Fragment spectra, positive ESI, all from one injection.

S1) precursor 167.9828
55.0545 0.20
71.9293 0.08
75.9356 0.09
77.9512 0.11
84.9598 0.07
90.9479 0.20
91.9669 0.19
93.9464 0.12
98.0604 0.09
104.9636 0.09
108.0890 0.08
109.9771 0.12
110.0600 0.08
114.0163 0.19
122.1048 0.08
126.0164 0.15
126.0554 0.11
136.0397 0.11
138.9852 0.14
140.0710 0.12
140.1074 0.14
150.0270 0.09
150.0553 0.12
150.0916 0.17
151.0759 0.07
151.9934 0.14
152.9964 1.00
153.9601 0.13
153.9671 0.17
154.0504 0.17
No annotation. Observed at 575 s.

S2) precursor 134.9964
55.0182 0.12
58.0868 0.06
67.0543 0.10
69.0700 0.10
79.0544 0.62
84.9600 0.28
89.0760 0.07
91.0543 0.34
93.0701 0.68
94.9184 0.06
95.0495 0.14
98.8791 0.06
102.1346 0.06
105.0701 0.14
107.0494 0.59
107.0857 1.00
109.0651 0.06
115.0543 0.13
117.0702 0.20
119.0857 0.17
Fragments with one fitting formula: 55.0182 C3H3O+. Observed at 575 s.

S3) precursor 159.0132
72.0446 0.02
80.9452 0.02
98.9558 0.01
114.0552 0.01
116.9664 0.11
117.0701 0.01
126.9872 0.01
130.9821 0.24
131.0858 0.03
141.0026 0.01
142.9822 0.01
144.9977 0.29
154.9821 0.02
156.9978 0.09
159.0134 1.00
Losses from the precursor: C2H4 to 130.9821, C3H6 to 116.9664. Observed at 575 s.

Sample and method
Instrument: Q Exactive HF
Preparation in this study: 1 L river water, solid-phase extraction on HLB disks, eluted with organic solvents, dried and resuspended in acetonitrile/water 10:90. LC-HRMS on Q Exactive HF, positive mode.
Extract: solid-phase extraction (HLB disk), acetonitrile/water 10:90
Method: LC-HRMS Q Exactive HF, positive mode
Material: river surface water
Setting: river, Luxembourg monitoring
Data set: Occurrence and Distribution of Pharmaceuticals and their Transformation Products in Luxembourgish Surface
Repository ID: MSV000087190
